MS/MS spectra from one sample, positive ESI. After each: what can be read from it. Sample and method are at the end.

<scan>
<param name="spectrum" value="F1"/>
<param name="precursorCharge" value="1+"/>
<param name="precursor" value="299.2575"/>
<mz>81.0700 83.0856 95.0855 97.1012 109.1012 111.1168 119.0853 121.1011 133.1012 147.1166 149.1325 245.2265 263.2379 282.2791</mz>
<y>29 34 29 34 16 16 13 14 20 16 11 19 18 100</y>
<assignment>"C6H9+" "C6H11+" "C7H11+" "C7H13+" "C8H13+ (C10H22O3 lost)" "C8H15+ (C10H20O3 lost)" "C9H11+ (C9H24O3 lost)" "" "C10H13+ (C8H22O3 lost)" "C11H15+ (C7H20O3 lost)" "C11H17+ (C7H18O3 lost)" "C18H29+ (3 H2O lost)" "C18H31O+ (2 H2O lost)" ""</assignment>
</scan>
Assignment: C18H35O3+; most likely C18H34O3 as [M+H]+. No structure assigned. tR 4.4 min.
Possible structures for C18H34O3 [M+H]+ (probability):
  FA 18:1+1O, CCCCCCCCC1OC1CCCCCCCC(=O)O, p=15%
  10-Oxooctadecanoic acid, CCCCCCCCC(=O)CCCCCCCCC(=O)O, p=5%
  12-Oxooctadecanoic acid, CCCCCCC(=O)CCCCCCCCCCC(=O)O, p=4%
  other, p=76%

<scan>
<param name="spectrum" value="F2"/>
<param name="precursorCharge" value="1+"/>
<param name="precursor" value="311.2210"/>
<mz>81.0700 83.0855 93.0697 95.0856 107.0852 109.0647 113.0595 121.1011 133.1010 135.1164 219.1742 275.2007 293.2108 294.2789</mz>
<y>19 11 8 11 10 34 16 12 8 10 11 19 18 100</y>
<assignment>"C6H9+" "C6H11+" "C7H9+" "C7H11+" "C8H11+" "C7H9O+" "C6H9O2+ (C12H22O2 lost)" "" "C10H13+ (C8H18O4 lost)" "C10H15+ (C8H16O4 lost)" "C15H23O+ (C3H8O3 lost)" "C18H27O2+ (2 H2O lost)" "C18H29O3+ (H2O lost)" ""</assignment>
</scan>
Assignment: Ion formula C18H31O4+; adduct and structure open. tR 4.5 min.

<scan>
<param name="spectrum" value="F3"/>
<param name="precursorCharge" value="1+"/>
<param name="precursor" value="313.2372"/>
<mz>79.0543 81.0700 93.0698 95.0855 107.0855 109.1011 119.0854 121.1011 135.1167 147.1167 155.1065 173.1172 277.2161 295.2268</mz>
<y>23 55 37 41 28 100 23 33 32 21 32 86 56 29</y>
<assignment>"C6H7+" "C6H9+" "C7H9+" "C7H11+" "C8H11+" "C8H13+" "C9H11+ (C9H22O4 lost)" "" "C10H15+ (C8H18O4 lost)" "C11H15+ (C7H18O4 lost)" "C9H15O2+ (C9H18O2 lost)" "C9H17O3+ (C9H16O lost)" "C18H29O2+ (2 H2O lost)" "C18H31O3+ (H2O lost)"</assignment>
</scan>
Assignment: Tentatively the lipid FA 18:2;O2 (C18H32O4, [M+H]+). tR 3.8 min.

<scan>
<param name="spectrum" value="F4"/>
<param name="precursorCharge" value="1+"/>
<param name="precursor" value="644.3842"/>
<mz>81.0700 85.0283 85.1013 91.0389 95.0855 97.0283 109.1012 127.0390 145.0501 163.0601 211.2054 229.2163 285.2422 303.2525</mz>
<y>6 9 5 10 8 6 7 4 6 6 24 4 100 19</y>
<assignment>"C6H9+" "C4H5O2+" "C6H13+" "C3H7O3+" "C7H11+" "C5H5O2+" "C8H13+" "C6H7O3+" "C6H9O4+" "C6H11O5+" "C14H27O+" "C14H29O2+" "C17H33O3+" "C17H35O4+"</assignment>
</scan>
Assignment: Tentative composition C29H58NO14+. tR 4.3 min.

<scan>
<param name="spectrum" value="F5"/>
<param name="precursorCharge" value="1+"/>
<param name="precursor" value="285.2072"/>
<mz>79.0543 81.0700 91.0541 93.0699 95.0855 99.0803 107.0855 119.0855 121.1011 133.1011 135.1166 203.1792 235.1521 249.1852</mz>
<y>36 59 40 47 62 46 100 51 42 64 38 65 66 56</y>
<assignment>"C6H7+" "C6H9+" "C7H7+ (C9H22O4 lost)" "C7H9+ (C9H20O4 lost)" "C7H11+ (C9H18O4 lost)" "C6H11O+ (C10H18O3 lost)" "C8H11+ (C8H18O4 lost)" "C9H11+ (C7H18O4 lost)" "" "C10H13+ (C6H16O4 lost)" "C10H15+ (C6H14O4 lost)" "C15H23+ (CH6O4 lost)" "" "C16H25O2+ (2 H2O lost)"</assignment>
</scan>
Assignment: C16H29O4+; most likely C16H28O4 as [M+H]+. No structure assigned. tR 3.5 min.

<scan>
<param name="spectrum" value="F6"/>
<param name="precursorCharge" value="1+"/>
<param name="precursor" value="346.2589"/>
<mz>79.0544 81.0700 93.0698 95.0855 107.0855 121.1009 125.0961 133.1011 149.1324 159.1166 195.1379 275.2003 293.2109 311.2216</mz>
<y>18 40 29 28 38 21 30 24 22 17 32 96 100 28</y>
<assignment>"C6H7+" "C6H9+" "C7H9+" "C7H11+" "C8H11+" "" "C8H13O+" "C10H13+" "C11H17+ (C7H19NO5 lost)" "C12H15+ (C6H21NO5 lost)" "" "C18H27O2+ (H9NO3 lost)" "C18H29O3+ (2 H2O + NH3 lost)" "C18H31O4+ (H2O + NH3 lost)"</assignment>
</scan>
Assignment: Tentatively the lipid FA 18:2;O3 (C18H32O5, [M+NH4]+). tR 3.7 min.

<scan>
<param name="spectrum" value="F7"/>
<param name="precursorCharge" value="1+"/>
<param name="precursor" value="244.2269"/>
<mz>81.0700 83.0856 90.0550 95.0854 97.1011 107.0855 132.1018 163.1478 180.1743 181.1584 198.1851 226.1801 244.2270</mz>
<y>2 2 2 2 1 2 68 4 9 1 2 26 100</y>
<assignment>"" "" "" "" "" "" "C6H14NO2+ (C8H16 lost)" "C12H19+ (C2H11NO2 lost)" "C12H22N+ (C2H8O2 lost)" "" "" "" "C14H30NO2+ precursor"</assignment>
</scan>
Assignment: C14H30NO2+; most likely C14H29NO2 as [M+H]+. No structure assigned. tR 3.6 min.
Possible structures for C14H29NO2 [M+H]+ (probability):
  CCCCCC(CC)NC(CC(C)C)C(=O)O, p=27%
  other, p=73%

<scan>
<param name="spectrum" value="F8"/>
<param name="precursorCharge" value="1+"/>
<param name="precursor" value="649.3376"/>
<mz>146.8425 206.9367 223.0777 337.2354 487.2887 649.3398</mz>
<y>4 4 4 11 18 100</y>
<assignment>"" "" "" "C18H34NaO4+" "C23H44NaO9+ (C6H10O5 lost)" "C29H54NaO14+ precursor"</assignment>
</scan>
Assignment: Tentative composition C29H54NaO14+. tR 4.4 min.

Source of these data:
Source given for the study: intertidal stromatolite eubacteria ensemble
Acquired on: Q Exactive
Study design: Stromatolite substrate cores from an intertidal barrage pool were sampled in triplicate at flagged sites over two days, with a few samples from a second site. The study profiles metabolites by depth in the core and by pool region, paired with water DOM samples.
Preparation in this study: Dried or wet substrate cores extracted with 100% methanol; reverse-phase C18 LC-MS/MS on Q Exactive, positive ESI.
Method: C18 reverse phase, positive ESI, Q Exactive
Setting: Middle of pool
Material: stromatolite substrate core
Core depth: middle
Time: day 2
Extract: methanol (100%)
Dataset: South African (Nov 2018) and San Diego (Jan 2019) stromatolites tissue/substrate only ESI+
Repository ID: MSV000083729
